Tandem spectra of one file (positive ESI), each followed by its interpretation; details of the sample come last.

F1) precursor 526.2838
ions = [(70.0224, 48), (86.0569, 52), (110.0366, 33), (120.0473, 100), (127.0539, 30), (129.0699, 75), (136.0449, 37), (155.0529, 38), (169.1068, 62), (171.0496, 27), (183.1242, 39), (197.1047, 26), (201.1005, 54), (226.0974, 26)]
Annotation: Fragments with one fitting formula: 127.0539 C10H7+. RT = 2.7 min

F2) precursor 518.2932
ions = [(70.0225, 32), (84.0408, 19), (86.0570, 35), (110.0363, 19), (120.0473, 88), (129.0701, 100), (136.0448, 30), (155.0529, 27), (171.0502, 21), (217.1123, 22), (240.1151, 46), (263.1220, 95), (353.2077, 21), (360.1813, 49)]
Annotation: Unknown. RT = 2.9 min

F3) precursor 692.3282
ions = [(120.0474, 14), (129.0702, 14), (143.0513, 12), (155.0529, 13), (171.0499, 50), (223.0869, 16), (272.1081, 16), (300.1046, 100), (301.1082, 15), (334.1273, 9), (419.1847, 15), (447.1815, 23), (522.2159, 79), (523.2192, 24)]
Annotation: Unassigned. RT = 2.6 min

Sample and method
Organism: Paenibacillus
Acquired on: impact HD
This injection: material: bacterial culture extract; medium: Nutrient Broth; time: 96 h; treatment: coffee extract
Project: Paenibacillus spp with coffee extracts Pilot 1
